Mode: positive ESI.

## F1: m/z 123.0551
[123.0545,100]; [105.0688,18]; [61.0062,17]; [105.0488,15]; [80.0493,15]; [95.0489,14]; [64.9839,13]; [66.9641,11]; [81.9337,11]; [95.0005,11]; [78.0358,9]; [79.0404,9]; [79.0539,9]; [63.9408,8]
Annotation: Ion C6H7N2O+, likely [M+H]+ of C6H6N2O; structure open. Elutes at 11.5 min.

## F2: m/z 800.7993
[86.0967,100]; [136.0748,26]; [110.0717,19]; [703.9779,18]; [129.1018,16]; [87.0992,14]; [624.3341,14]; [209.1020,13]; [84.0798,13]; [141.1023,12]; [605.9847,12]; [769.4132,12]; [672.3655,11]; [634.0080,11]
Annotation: Fragments with one fitting formula: 141.1023 C7H13N2O+, 86.0967 C5H12N+. Possible markers: 86.0967 (leucine or isoleucine immonium). Elutes at 11.5 min.

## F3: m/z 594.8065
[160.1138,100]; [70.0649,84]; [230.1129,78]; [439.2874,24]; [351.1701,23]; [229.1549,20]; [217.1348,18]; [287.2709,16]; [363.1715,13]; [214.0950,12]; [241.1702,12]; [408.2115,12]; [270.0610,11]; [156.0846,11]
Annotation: Fragments with one fitting formula: 70.0649 C4H8N+. Possible markers: 70.0649 (proline immonium). Elutes at 11.5 min.

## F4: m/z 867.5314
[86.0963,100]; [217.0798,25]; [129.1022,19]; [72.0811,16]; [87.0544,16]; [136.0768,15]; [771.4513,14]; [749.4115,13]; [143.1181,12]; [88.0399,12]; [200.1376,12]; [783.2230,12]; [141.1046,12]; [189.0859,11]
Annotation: Fragments with one fitting formula: 143.1181 C7H15N2O+, 88.0399 C3H6NO2+, 86.0963 C5H12N+, 72.0811 C4H10N+. Possible markers: 86.0963 (leucine or isoleucine immonium). Elutes at 11.5 min.

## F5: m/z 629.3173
[70.0643,100] [C4H8N+]; [230.1129,84]; [283.1060,34]; [227.1191,29] [C14H15N2O+]; [183.1508,28]; [245.1260,28]; [190.1206,19]; [127.0884,18]; [161.0829,17] [C8H9N4+]; [72.0766,16]; [231.1189,15]; [162.0878,15] [C5H12N3O3+]; [527.8932,15]; [229.1421,14]
Annotation: Tentative composition C27H45N6O11+. The call may need more than this one scan. Elutes at 11.5 min.
Candidates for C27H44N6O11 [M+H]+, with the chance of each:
CC(=O)NC(CCCN(O)C(C)=O)C(=O)OCCC(C)=CC(=O)N(O)CCCC1N=C(O)C(CCCN(O)C(C)=O)N=C1O (0.40)
none of these (0.60)

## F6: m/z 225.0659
[207.0549,100] [C13H7N2O+ (loss of H2O)]; [179.0600,64] [C12H7N2+ (loss of CH2O2)]; [152.0490,31] [C11H6N+ (loss of C2H3NO2)]; [130.0405,22]; [125.0390,21]; [180.0622,17]; [102.0346,15] [C7H4N+]; [75.0204,11]; [208.0567,9]; [182.9761,9]; [127.0754,8]; [140.0678,7]; [183.1033,7]; [185.0686,7]
Annotation: Tentatively phenazine-1-carboxylic acid, O=C(O)c1cccc2nc3ccccc3nc12 (C13H8N2O2, [M+H]+). Class: Diazanaphthalenes. Elutes at 11.5 min.
Candidates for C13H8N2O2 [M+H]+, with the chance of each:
phenazine-1-carboxylic acid, O=C(O)c1cccc2nc3ccccc3nc12 (0.61)
none of these (0.39)

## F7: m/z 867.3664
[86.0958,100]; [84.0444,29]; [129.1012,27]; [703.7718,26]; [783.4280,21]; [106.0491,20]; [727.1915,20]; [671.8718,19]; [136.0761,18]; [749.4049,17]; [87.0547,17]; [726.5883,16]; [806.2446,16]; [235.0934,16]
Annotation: Fragments with one fitting formula: 136.0761 C8H10NO+, 87.0547 C3H7N2O+, 86.0958 C5H12N+, 84.0444 C4H6NO+. Possible markers: 136.0761 (tyrosine immonium), 86.0958 (leucine or isoleucine immonium), 84.0444 (glutamate or glutamine fragment). Elutes at 11.5 min.

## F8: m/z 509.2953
[70.0644,100] [C4H8N+]; [281.1512,55] [C14H21N2O4+]; [86.0967,18] [C5H12N+]; [116.0709,15] [C5H10NO2+]; [69.0709,8] [C5H9+]; [221.9241,7]; [71.0675,7]; [409.1147,7]; [210.1233,7] [C10H16N3O2+]; [129.0568,6]; [283.1309,6]; [211.1466,6]; [287.1639,6] [C18H23O3+]; [152.0384,6]
Annotation: Ion C25H41N4O7+, likely [M+H]+ of C25H40N4O7; structure open. This scan alone may not settle the call. Elutes at 11.6 min.

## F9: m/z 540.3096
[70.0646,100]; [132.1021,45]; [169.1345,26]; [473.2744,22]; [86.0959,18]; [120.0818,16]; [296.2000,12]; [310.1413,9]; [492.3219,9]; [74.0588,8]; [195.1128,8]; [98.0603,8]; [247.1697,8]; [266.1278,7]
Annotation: Fragments with one fitting formula: 169.1345 C9H17N2O+, 132.1021 C6H14NO2+, 98.0603 C5H8NO+, 86.0959 C5H12N+, 70.0646 C4H8N+. Possible markers: 86.0959 (leucine or isoleucine immonium), 70.0646 (proline immonium). Elutes at 11.6 min.

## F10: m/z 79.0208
[63.9973,100]; [79.0208,43] [C2H7OS+ precursor]; [61.0106,13] [C2H5S+ (loss of H2O)]; [62.0178,6]; [62.9889,5]; [46.9938,5]; [65.4890,3]; [64.9676,2]; [51.4759,2]
Annotation: [M+H]+ of C2H6OS, probably Dimethyl sulfoxide, C[S+](C)[O-]. Elutes at 11.6 min.
Candidates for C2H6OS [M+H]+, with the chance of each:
Dimethyl sulfoxide, C[S+](C)[O-] (0.78)
none of these (0.22)

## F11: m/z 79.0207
[63.9974,100]; [79.0209,31] [C2H7OS+ precursor]; [61.0102,16] [C2H5S+ (loss of H2O)]; [48.9738,9] [HOS+ (loss of C2H6)]; [46.9942,6] [CH3S+ (loss of CH4O)]; [60.4816,6]; [62.0178,4]; [60.9733,3]; [74.4851,3]; [62.9882,2]
Annotation: [M+H]+ of C2H6OS, probably Dimethyl sulfoxide, C[S+](C)[O-]. Elutes at 11.6 min.
Candidates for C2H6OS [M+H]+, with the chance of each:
Dimethyl sulfoxide, C[S+](C)[O-] (0.78)
none of these (0.22)

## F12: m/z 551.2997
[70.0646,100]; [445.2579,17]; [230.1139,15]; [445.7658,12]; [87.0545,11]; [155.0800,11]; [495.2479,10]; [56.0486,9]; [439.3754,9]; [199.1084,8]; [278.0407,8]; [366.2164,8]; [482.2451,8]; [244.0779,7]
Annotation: Fragments with one fitting formula: 70.0646 C4H8N+. Possible markers: 70.0646 (proline immonium). Elutes at 11.6 min.

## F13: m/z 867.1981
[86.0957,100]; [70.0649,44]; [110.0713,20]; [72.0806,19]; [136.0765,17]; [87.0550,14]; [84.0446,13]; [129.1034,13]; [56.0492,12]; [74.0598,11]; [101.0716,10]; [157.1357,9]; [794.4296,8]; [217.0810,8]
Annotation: Fragments with one fitting formula: 136.0765 C8H10NO+, 110.0713 C5H8N3+, 101.0716 C4H9N2O+, 87.0550 C3H7N2O+, 84.0446 C4H6NO+, 74.0598 C3H8NO+, 72.0806 C4H10N+, 70.0649 C4H8N+, 56.0492 C3H6N+. Possible markers: 136.0765 (tyrosine immonium), 110.0713 (histidine immonium), 70.0649 (proline immonium). Elutes at 11.6 min.

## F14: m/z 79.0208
[63.9972,100]; [79.0206,52] [C2H7OS+ precursor]; [61.0103,13] [C2H5S+ (loss of H2O)]; [46.9941,5] [CH3S+ (loss of CH4O)]; [62.0189,5]; [65.0009,4]; [48.9732,4]; [62.9899,3]
Annotation: [M+H]+ of C2H6OS, probably Dimethyl sulfoxide, C[S+](C)[O-]. Elutes at 11.6 min.
Candidates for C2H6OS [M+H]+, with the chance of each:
Dimethyl sulfoxide, C[S+](C)[O-] (0.78)
none of these (0.22)

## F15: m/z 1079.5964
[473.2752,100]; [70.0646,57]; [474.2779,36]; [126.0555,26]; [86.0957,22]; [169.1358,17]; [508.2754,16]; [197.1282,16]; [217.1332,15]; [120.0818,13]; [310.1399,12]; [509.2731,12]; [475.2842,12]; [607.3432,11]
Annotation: Fragments with one fitting formula: 126.0555 C6H8NO2+, 70.0646 C4H8N+. Possible markers: 70.0646 (proline immonium). Elutes at 11.6 min.

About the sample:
Sample origin: Pseudomonas aeruginosa
Mass spectrometer: timsTOF Pro
Preparation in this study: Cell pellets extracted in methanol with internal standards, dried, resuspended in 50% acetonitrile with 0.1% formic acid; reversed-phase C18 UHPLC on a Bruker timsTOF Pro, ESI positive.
Strain: isolate Psae1837
Time: grown to OD600 about 2
Material: bacterial cell pellet
Method: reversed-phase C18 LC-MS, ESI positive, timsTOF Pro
Medium: LB medium
Extract: methanol
Title: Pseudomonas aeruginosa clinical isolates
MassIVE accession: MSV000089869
